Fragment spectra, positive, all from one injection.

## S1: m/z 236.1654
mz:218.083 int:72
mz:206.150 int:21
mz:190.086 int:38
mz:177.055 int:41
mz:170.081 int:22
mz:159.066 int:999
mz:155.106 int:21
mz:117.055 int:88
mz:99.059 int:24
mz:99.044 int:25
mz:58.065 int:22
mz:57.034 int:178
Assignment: Fragments with one fitting formula: 57.034 C3H5O+. Formula: undetermined. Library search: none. It comes off at 7.4 min.

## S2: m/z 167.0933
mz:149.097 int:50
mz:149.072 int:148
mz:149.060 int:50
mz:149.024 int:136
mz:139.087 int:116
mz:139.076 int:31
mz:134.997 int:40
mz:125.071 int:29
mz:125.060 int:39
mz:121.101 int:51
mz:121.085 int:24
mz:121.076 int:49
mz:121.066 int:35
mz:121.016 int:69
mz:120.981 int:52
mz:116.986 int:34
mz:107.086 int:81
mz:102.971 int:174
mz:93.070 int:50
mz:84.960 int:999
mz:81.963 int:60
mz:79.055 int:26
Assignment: Ion formula probably C7H11N4O+. Some main peaks are unassigned, so the spectrum may be mixed. It comes off at 7.4 min.

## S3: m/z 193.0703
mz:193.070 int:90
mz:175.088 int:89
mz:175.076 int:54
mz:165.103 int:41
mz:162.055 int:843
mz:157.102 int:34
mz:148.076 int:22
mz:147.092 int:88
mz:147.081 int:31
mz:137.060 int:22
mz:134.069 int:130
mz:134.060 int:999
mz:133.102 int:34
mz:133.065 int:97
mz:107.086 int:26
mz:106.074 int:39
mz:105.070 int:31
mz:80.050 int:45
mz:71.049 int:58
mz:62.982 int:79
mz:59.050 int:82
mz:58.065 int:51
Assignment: Fragments with one fitting formula: 71.049 C4H7O+, 59.050 C3H7O+, 58.065 C3H8N+. Formula: undetermined. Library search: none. It comes off at 7.4 min.

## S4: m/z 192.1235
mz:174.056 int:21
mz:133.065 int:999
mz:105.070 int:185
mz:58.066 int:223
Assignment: Ion formula probably C8H18NO4+. The call may need more than this one scan. It comes off at 7.4 min.

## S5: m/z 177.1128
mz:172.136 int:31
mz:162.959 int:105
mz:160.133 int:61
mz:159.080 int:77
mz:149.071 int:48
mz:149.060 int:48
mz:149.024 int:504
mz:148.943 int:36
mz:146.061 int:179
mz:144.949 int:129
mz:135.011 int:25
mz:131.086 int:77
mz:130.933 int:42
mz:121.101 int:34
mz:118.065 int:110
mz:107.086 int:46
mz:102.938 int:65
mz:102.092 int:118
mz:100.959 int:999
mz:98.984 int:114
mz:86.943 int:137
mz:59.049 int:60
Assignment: Fragments with one fitting formula: 118.065 C8H8N+, 102.092 C5H12NO+, 59.049 C3H7O+. Formula: undetermined. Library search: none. It comes off at 7.4 min.

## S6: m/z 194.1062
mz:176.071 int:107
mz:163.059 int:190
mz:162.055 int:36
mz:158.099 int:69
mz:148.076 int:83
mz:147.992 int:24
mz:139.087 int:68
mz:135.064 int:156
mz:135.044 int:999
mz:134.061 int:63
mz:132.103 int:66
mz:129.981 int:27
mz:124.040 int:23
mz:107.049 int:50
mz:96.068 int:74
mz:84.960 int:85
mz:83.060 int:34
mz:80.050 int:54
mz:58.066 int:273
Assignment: Fragments with one fitting formula: 148.076 C9H10NO+, 139.087 C7H11N2O+, 58.066 C3H8N+. Formula: undetermined. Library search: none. It comes off at 7.4 min.

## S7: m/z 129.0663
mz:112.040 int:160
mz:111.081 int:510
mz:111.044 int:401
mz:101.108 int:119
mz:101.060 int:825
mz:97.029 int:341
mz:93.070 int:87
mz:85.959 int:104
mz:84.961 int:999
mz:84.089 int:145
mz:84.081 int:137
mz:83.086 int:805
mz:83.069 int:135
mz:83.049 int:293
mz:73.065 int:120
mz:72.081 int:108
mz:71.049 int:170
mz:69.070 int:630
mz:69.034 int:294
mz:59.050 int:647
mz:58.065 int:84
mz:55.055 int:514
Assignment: Ion formula C5H9N2O2+; adduct and structure open. It comes off at 7.4 min.

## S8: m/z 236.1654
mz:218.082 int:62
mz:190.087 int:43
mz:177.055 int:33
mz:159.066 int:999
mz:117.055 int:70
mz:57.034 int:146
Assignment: Fragments with one fitting formula: 57.034 C3H5O+. Formula: undetermined. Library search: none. It comes off at 7.5 min.

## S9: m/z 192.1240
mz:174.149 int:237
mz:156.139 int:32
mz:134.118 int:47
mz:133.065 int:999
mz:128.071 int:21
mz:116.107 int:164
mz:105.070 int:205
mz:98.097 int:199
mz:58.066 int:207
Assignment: Ion formula probably C8H18NO4+. The call may need more than this one scan. It comes off at 7.5 min.

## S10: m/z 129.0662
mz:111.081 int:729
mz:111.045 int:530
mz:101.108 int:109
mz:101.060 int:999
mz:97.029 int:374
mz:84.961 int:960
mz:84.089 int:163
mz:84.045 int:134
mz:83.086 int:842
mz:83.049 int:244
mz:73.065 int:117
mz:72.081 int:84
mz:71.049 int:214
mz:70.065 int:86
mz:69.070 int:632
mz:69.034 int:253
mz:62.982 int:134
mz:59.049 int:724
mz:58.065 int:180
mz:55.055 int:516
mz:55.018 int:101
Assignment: Ion formula C5H9N2O2+; adduct and structure open. It comes off at 7.5 min.

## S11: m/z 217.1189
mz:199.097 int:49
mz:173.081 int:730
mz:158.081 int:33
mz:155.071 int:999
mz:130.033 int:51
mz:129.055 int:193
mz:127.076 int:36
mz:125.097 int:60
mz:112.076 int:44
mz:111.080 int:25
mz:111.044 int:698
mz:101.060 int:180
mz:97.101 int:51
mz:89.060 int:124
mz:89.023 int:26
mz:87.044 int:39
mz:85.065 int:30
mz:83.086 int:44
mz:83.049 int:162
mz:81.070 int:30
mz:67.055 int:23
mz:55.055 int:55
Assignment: Fragments with one fitting formula: 173.081 C8H13O4+, 155.071 C8H11O3+, 129.055 C6H9O3+, 125.097 C8H13O+, 111.044 C6H7O2+, 101.060 C5H9O2+, 97.101 C7H13+, 89.060 C4H9O2+, 83.049 C5H7O+, 55.055 C4H7+. Formula: undetermined. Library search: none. It comes off at 7.6 min.

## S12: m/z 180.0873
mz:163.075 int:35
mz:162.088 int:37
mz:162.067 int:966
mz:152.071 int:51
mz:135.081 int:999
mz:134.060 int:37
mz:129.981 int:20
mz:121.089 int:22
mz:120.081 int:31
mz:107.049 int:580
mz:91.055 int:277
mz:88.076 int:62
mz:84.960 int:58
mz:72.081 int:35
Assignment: Fragments with one fitting formula: 88.076 C4H10NO+. Formula: undetermined. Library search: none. It comes off at 7.6 min.

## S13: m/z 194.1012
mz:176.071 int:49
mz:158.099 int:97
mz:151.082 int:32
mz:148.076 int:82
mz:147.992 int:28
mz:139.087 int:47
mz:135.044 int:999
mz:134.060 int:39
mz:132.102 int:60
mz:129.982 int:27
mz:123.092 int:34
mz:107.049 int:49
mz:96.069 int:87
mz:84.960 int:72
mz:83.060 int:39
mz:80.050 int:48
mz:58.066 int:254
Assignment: Ion formula probably C10H13N2O2+. The selected precursor is its M+1 isotope peak. (p = 0.70). It comes off at 7.6 min.

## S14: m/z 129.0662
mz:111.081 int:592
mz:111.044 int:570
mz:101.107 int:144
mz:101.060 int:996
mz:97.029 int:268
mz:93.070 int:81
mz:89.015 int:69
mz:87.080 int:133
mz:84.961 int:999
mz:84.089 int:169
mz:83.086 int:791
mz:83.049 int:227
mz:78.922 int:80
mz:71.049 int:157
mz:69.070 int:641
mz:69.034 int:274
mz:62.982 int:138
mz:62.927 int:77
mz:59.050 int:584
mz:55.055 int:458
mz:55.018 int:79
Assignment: Ion formula C5H9N2O2+; adduct and structure open. It comes off at 7.6 min.

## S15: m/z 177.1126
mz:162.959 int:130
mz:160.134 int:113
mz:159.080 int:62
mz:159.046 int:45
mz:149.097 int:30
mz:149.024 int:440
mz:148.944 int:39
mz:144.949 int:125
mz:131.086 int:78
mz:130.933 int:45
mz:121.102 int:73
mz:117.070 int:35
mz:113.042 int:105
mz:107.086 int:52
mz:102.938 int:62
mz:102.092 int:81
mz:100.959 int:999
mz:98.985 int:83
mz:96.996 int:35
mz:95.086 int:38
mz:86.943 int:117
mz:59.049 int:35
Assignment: Ion formula C8H17O4+; adduct and structure open. A better scan would help confirm this. Some main peaks are unassigned, so the spectrum may be mixed. It comes off at 7.6 min.

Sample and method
Acquired on: Q Exactive
Preparation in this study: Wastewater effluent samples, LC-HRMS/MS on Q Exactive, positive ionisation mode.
Material: wastewater effluent
Method: positive mode LC-MS/MS Q Exactive
Dataset: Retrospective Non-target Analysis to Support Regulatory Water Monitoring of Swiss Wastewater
Tags: wastewater, wastewater effluent
